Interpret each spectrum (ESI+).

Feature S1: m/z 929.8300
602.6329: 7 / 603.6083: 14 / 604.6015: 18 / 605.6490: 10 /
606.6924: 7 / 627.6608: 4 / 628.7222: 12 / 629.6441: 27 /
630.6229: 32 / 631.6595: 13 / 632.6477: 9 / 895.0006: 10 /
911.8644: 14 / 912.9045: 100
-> Tentative composition C58H109N2O6+. Another ion of the same compound would help confirm this. RT 70.8 min.

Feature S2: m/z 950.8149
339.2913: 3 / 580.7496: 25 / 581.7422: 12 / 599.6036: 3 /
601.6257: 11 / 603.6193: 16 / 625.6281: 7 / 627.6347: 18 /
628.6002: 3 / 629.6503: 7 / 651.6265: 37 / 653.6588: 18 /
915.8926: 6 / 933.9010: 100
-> Assigned ions: 653.6588 C46H85O+, 651.6265 C42H83O4+, 625.6281 C44H81O+. Tentative composition C61H108NO6+. RT 70.4 min.

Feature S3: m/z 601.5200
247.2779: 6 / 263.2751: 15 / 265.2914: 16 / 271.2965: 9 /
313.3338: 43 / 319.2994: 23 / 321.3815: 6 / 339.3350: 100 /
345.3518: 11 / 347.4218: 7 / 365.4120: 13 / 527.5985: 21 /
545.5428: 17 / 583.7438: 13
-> Tentative composition C39H69O4+. This scan alone may not settle the call. RT 70.9 min.

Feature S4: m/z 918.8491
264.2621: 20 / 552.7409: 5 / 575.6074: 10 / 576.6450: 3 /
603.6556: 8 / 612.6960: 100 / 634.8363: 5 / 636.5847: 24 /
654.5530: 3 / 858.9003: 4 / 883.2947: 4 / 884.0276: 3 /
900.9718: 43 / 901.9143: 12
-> Tentative composition C58H112NO6+. RT 70.4 min.

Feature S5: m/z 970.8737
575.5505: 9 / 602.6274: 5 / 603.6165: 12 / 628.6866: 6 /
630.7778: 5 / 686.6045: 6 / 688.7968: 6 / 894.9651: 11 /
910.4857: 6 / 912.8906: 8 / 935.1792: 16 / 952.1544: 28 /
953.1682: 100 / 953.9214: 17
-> Tentative composition C62H116NO6+. This scan alone may not settle the call. Some main peaks are unassigned, so the spectrum may be mixed. RT 70.7 min.

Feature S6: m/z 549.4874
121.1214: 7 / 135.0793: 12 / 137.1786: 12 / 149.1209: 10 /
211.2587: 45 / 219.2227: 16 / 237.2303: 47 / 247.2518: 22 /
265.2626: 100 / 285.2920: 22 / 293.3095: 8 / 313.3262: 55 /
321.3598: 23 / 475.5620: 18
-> Ion formula C35H65O4+; adduct and structure open. This scan alone may not settle the call. RT 70.5 min.

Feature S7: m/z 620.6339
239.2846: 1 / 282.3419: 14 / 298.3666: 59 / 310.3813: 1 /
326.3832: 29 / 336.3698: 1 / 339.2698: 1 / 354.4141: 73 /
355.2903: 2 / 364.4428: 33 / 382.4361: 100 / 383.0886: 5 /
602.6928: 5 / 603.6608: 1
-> Ion formula C41H82NO2+; adduct and structure open. This scan alone may not settle the call. Some main peaks are unassigned, so the spectrum may be mixed. RT 70.7 min.

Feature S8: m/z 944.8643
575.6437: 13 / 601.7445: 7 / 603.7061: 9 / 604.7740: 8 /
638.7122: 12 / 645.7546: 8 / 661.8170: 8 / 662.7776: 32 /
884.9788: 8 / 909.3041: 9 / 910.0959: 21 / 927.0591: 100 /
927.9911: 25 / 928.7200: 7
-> Tentative composition C60H114NO6+. RT 70.5 min.

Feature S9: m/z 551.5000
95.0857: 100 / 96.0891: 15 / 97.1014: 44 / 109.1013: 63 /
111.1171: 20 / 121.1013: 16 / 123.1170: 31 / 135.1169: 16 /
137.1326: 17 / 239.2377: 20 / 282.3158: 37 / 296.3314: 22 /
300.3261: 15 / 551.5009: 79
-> Fragments with one fitting formula: 137.1326 C10H17+, 135.1169 C10H15+, 123.1170 C9H15+, 121.1013 C9H13+, 111.1171 C8H15+, 109.1013 C8H13+, 97.1014 C7H13+, 95.0857 C7H11+. RT 70.5 min.

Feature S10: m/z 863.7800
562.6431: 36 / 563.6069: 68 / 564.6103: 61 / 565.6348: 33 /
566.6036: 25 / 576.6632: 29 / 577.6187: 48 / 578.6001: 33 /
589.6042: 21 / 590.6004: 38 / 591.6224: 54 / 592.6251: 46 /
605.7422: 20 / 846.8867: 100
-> Tentative composition C53H103N2O6+. Another ion of the same compound would help confirm this. (p = 0.54). RT 70.3 min.

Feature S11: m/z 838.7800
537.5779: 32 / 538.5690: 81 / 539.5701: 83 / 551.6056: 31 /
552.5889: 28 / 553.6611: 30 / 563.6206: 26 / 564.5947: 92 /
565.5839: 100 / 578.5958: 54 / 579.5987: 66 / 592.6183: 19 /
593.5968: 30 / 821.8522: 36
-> Tentative composition C52H102NO6+. The selected precursor is its M+2 isotope peak. RT 70.8 min.

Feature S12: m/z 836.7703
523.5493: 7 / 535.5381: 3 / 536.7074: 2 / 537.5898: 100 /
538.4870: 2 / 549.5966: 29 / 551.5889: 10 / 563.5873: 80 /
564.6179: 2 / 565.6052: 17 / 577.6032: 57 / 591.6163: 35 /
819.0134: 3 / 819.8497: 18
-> Ion formula C52H102NO6+; adduct and structure open. This scan alone may not settle the call. RT 70.6 min.

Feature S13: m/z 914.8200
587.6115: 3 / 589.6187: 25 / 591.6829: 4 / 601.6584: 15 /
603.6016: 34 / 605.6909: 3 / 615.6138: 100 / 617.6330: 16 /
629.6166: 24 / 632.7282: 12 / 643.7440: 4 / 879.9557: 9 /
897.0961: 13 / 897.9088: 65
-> Tentative composition C58H108NO6+. This scan alone may not settle the call. RT 70.9 min.

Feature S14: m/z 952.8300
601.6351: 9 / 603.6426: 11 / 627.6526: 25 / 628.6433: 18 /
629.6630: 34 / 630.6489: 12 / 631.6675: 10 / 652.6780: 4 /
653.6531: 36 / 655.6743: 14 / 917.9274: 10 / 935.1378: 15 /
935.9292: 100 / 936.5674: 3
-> Tentative composition C61H110NO6+. RT 70.8 min.

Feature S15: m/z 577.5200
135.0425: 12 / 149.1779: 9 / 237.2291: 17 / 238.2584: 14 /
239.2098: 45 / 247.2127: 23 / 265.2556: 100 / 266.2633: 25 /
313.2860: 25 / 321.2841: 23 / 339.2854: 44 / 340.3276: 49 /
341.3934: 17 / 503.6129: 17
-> Ion formula C37H69O4+; adduct and structure open. This scan alone may not settle the call. RT 70.7 min.

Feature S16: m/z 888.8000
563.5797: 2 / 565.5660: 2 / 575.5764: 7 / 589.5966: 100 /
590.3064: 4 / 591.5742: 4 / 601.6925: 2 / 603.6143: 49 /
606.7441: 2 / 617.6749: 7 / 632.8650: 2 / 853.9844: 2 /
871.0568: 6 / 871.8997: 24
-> Tentative composition C56H106NO6+. RT 70.7 min.

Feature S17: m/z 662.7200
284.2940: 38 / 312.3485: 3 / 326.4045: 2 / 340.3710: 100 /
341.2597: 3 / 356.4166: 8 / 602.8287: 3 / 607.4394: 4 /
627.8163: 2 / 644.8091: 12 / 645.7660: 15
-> Candidate ion formulas, none certain: C45H92NO+ (score 0.27, explains 44%). RT 70.7 min.

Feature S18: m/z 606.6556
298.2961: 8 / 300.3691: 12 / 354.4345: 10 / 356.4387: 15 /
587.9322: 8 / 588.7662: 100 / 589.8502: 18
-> Reads as inorganic or metal-containing ion. This scan alone may not settle the call. (p = 0.73). RT 70.2 min.

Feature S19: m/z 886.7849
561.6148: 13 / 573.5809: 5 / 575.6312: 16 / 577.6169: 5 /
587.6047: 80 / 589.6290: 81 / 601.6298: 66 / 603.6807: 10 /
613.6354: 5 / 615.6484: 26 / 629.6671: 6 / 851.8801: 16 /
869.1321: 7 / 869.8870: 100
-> Tentative composition C56H104NO6+. RT 70.4 min.

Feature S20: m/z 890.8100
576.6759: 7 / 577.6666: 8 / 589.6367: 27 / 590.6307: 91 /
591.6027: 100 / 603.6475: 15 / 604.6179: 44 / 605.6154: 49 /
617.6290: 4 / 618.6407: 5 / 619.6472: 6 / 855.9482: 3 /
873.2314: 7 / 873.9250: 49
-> Tentative composition C56H106NO6+. The selected precursor is its M+2 isotope peak. RT 70.8 min.

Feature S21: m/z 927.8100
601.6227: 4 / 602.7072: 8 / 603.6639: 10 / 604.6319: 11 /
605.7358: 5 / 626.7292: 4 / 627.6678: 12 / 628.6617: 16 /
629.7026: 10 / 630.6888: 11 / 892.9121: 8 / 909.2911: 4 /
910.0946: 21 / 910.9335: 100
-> Tentative composition C58H107N2O6+. Another ion of the same compound would help confirm this. Some main peaks are unassigned, so the spectrum may be mixed. RT 70.3 min.

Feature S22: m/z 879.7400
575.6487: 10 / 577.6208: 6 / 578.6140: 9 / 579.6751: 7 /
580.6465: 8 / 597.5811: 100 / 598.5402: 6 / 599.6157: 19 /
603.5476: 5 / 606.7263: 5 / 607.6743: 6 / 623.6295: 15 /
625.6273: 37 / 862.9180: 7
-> C55H100NaO6+; most likely C55H100O6 as [M+Na]+. No structure assigned. This scan alone may not settle the call. (p = 0.91). RT 70.6 min.

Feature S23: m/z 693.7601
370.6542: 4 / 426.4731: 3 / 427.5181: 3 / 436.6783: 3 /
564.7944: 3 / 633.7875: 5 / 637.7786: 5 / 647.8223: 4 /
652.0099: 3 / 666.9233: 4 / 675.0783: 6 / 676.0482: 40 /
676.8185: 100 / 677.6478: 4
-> Reads as inorganic or metal-containing ion. (p = 0.65). RT 70.9 min.

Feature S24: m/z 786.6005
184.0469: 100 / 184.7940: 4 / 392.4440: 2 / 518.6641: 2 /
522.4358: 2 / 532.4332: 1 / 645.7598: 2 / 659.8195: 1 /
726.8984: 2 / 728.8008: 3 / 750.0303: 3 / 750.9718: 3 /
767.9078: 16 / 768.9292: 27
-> Tentative composition C44H85NO8P+. RT 70.9 min.

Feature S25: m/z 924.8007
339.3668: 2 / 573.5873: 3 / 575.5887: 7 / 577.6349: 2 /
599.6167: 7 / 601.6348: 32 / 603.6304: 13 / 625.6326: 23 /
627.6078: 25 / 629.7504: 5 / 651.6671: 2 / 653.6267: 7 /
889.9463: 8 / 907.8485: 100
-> Tentative composition C59H106NO6+. Some main peaks are unassigned, so the spectrum may be mixed. RT 70.3 min.

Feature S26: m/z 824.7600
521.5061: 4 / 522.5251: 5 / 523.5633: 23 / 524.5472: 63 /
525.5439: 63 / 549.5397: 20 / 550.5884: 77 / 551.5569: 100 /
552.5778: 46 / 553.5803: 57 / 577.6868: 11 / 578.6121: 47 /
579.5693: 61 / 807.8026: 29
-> Tentative composition C51H100NO6+. The selected precursor is its M+2 isotope peak. RT 70.6 min.

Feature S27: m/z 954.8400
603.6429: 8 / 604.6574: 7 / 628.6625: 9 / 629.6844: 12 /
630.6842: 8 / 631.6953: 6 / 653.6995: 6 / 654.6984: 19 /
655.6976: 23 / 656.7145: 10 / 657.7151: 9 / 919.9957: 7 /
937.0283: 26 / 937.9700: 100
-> Tentative composition C61H110NO6+. The selected precursor is its M+2 isotope peak. RT 70.9 min.

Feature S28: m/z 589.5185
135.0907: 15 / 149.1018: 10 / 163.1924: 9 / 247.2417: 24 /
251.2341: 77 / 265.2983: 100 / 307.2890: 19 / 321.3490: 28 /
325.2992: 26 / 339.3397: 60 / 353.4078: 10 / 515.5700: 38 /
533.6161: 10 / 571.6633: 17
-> Tentative composition C38H69O4+. This scan alone may not settle the call. RT 70.9 min.

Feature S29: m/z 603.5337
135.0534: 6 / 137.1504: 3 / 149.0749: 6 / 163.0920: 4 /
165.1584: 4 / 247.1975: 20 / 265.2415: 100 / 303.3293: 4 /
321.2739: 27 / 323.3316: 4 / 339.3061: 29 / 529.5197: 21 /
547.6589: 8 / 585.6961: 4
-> Ion formula C39H71O4+; adduct and structure open. This scan alone may not settle the call. RT 70.5 min.

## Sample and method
Organism or sample type: Homo sapiens
Acquired on: LTQ Orbitrap Velos
Treatment: mock infection
Extract: MPLEx chloroform/methanol, lipid phase
Material: primary human airway epithelial cells
Time: 36 h
Method: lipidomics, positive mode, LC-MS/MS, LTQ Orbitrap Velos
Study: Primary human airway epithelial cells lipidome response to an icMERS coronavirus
